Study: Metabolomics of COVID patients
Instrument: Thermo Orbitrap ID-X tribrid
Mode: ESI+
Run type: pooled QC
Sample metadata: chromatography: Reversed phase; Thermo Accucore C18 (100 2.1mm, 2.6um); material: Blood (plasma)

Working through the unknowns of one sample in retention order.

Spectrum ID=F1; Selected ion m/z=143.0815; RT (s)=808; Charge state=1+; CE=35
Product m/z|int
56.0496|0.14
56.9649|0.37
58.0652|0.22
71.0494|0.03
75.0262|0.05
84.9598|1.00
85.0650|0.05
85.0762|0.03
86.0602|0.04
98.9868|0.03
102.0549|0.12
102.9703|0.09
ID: Ion formula C6H11N2O2+; adduct and structure open. Some main peaks are unassigned, so the spectrum may be mixed.

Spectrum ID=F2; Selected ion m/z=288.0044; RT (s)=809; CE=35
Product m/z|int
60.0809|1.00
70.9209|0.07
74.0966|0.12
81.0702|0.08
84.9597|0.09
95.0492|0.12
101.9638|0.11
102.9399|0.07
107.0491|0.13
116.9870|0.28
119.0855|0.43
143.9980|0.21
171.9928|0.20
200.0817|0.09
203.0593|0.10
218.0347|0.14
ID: Low-mass fragments fit 81.0702 C6H9+, 74.0966 C4H12N+, 60.0809 C3H10N+. Formula: undetermined. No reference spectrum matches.

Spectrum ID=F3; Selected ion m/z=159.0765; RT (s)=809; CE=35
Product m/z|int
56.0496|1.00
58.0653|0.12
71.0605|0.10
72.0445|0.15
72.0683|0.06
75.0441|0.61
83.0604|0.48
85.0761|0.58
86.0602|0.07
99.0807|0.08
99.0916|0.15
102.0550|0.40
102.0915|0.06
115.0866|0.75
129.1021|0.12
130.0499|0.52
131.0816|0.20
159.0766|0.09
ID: Mass differences fit CO2 to 115.0866, C2H2O3 to 85.0761. Low-mass fragments fit 131.0816 C5H11N2O2+, 130.0499 C5H8NO3+, 115.0866 C5H11N2O+, 102.0550 C4H8NO2+, 99.0916 C5H11N2+, 86.0602 C4H8NO+, 85.0761 C4H9N2+, 83.0604 C4H7N2+, 75.0441 C3H7O2+, 72.0445 C3H6NO+, 71.0605 C3H7N2+, 58.0653 C3H8N+, 56.0496 C3H6N+. Formula: undetermined. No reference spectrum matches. The spectrum may be mixed.

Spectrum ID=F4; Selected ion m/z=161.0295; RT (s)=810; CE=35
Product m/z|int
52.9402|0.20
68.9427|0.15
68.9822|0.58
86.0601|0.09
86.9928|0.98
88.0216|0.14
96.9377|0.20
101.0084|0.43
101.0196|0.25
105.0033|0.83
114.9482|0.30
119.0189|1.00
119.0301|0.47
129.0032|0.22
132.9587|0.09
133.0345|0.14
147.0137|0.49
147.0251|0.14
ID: Mass differences fit CO to 133.0345, CH4O to 129.0032, C2H2O to 119.0189, C2H4O2 to 101.0084. Formula: undetermined. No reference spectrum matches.

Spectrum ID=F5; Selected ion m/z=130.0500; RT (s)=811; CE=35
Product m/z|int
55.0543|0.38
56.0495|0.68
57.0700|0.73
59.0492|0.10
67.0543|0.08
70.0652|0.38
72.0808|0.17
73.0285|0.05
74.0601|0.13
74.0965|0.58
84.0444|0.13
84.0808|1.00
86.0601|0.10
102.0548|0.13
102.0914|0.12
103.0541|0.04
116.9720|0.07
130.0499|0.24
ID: Ion formula C5H8NO3+; adduct and structure open. The spectrum may be mixed.

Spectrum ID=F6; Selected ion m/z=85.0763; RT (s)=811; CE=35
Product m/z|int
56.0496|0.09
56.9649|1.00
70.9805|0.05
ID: Ion formula C4H9N2+; adduct and structure open. May be an in-source fragment. Some main peaks are unassigned, so the spectrum may be mixed. The spectrum may be mixed.

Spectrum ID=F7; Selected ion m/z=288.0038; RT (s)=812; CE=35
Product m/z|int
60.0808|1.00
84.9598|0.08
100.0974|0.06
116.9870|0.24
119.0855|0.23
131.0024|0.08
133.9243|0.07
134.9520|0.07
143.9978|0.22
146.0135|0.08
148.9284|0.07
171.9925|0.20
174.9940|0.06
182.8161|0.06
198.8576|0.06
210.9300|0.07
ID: Low-mass fragments fit 60.0808 C3H10N+. Formula candidates: C6H12NO8P2+ 0.24. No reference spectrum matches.

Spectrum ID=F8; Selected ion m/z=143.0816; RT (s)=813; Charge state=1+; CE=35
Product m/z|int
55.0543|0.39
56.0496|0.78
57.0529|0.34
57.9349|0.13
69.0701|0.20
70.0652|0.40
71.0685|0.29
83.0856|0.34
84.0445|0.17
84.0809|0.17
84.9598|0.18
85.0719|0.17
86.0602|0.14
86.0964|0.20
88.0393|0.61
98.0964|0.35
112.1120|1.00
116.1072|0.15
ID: Ion formula C6H11N2O2+; adduct and structure open.

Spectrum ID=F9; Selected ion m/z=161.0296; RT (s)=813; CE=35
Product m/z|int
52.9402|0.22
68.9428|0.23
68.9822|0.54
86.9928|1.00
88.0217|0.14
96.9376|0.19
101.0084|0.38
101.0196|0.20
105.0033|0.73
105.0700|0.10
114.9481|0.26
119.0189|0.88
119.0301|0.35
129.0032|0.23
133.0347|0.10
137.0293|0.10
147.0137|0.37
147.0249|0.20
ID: Mass differences fit CH4O to 129.0032, C2H2O to 119.0189, C2H4O2 to 101.0084. Formula: undetermined. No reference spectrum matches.

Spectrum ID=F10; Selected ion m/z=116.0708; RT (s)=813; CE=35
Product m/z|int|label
56.0495|0.21|C3H6N+
56.9648|0.17|
65.0834|0.06|
70.0652|1.00|C4H8N+
71.0493|0.10|C4H7O+
84.0443|0.18|C4H6NO+
84.0807|0.20|
84.9597|0.20|
86.0600|0.08|C4H8NO+
88.0756|0.16|C4H10NO+
116.0706|0.20|precursor
ID: Likely formula C5H9NO2 ([M+H]+, ion C5H10NO2+). Class: Carboxylic acids and derivatives.
Chance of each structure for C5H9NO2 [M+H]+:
  Proline, O=C(O)C1CCCN1, p=34%
  not listed, p=66%

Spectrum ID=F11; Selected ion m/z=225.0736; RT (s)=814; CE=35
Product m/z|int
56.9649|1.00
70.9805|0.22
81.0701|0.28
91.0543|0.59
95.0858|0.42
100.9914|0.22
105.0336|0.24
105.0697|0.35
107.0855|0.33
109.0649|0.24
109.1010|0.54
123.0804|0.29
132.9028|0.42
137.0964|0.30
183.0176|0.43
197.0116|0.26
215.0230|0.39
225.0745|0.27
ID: Low-mass fragments fit 123.0804 C8H11O+, 109.0649 C7H9O+, 95.0858 C7H11+, 81.0701 C6H9+. Formula: undetermined. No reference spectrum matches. The spectrum may be mixed.

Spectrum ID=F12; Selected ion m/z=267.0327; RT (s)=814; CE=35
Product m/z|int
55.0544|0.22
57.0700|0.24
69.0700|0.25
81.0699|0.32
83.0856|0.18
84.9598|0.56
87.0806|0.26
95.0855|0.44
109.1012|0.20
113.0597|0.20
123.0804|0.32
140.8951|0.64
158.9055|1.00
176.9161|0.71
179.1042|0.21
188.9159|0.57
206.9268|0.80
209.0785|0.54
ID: Low-mass fragments fit 113.0597 C6H9O2+, 81.0699 C6H9+, 57.0700 C4H9+, 55.0544 C4H7+. Formula: undetermined. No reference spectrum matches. The spectrum may be mixed.

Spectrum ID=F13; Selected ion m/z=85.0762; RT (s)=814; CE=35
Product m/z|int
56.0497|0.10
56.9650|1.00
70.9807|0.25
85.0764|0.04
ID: Ion formula C4H9N2+; adduct and structure open. May be an in-source fragment. Some main peaks are unassigned, so the spectrum may be mixed. The spectrum may be mixed.

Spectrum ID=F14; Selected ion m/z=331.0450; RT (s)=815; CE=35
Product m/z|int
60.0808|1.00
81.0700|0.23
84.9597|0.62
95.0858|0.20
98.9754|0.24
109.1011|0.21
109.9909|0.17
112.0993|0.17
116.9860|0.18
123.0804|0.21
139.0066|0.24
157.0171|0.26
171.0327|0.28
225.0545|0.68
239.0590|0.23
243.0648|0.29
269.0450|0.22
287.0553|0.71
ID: Mass differences fit CO2 to 287.0553. Low-mass fragments fit 123.0804 C8H11O+, 109.1011 C8H13+, 95.0858 C7H11+, 81.0700 C6H9+, 60.0808 C3H10N+. Formula: undetermined. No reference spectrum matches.

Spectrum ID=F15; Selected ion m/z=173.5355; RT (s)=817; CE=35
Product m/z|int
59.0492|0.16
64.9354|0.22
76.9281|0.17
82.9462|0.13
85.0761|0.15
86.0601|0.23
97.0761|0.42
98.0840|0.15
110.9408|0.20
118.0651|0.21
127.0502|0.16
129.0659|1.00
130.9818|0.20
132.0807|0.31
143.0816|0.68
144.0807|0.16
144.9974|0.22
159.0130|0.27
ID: Formula: undetermined. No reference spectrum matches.

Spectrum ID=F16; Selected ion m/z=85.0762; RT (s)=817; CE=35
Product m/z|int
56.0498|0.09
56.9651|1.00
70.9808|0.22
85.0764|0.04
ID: Ion formula C4H9N2+; adduct and structure open. May be an in-source fragment. Some main peaks are unassigned, so the spectrum may be mixed. The spectrum may be mixed.

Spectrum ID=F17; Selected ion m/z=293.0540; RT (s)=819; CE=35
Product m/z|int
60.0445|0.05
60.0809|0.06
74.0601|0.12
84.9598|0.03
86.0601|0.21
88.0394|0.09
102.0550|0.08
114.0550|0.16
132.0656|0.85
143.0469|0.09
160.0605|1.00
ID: Low-mass fragments fit 160.0605 C6H10NO4+, 132.0656 C5H10NO3+, 114.0550 C5H8NO2+, 102.0550 C4H8NO2+, 88.0394 C3H6NO2+, 86.0601 C4H8NO+, 74.0601 C3H8NO+, 60.0809 C3H10N+. Formula: undetermined. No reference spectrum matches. The spectrum may be mixed.

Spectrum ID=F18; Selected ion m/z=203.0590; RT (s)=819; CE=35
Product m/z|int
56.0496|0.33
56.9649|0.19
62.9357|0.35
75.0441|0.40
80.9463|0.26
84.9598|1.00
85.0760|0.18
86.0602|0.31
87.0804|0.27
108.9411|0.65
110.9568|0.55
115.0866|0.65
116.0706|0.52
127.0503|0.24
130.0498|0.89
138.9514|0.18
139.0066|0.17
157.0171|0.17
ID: Low-mass fragments fit 130.0498 C5H8NO3+, 127.0503 C5H7N2O2+, 116.0706 C5H10NO2+, 115.0866 C5H11N2O+, 87.0804 C5H11O+, 86.0602 C4H8NO+, 85.0760 C4H9N2+, 75.0441 C3H7O2+, 56.0496 C3H6N+. Formula: undetermined. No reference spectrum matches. The spectrum may be mixed.

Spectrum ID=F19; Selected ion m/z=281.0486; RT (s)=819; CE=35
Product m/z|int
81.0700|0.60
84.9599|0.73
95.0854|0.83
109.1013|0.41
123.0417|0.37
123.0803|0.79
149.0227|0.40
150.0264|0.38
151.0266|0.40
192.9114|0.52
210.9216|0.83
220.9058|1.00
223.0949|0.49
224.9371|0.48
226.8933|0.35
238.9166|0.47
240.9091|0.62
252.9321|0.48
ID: Low-mass fragments fit 123.0803 C8H11O+, 95.0854 C7H11+, 81.0700 C6H9+. Formula: undetermined. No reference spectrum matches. The spectrum may be mixed.

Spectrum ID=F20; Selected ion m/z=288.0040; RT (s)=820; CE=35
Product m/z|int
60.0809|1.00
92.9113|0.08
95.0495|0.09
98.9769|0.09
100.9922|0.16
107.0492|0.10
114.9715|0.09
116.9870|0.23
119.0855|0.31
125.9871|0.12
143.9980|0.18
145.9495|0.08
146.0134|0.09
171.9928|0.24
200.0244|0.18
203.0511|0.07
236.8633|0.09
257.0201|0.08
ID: Low-mass fragments fit 60.0809 C3H10N+. Formula: undetermined. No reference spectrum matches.

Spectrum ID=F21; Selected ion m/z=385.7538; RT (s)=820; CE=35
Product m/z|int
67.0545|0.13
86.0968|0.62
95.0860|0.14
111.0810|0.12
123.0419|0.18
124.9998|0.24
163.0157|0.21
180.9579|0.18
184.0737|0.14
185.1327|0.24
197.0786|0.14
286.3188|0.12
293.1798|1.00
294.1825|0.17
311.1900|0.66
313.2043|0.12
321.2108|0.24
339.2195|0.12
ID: Low-mass fragments fit 111.0810 C7H11O+, 95.0860 C7H11+, 86.0968 C5H12N+, 67.0545 C5H7+. Formula: undetermined. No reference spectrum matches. The spectrum may be mixed.

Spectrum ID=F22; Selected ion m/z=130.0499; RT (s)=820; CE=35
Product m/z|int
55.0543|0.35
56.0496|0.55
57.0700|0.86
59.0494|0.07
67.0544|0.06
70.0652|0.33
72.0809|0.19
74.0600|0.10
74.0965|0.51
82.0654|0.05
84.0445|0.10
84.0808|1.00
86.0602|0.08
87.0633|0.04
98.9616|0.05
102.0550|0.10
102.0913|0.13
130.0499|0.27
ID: Ion formula C5H8NO3+; adduct and structure open. The spectrum may be mixed.

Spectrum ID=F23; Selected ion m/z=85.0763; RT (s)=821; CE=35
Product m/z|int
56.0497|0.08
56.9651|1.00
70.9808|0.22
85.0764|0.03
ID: Ion formula C4H9N2+; adduct and structure open. May be an in-source fragment. Some main peaks are unassigned, so the spectrum may be mixed. The spectrum may be mixed.

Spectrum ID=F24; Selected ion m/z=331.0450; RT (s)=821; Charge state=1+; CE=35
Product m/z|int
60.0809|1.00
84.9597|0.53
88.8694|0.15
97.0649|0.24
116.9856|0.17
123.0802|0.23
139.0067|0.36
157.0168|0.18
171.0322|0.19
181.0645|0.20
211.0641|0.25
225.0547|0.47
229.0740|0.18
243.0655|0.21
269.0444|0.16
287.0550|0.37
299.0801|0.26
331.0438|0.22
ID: Mass differences fit CO2 to 287.0550. Low-mass fragments fit 123.0802 C8H11O+, 97.0649 C6H9O+, 60.0809 C3H10N+. Formula: undetermined. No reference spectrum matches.

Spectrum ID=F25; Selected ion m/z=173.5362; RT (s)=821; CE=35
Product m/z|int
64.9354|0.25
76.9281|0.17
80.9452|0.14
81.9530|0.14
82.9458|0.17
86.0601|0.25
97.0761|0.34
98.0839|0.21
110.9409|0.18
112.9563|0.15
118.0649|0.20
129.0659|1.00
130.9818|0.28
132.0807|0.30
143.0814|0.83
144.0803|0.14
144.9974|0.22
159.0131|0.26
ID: Formula: undetermined. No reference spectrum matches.
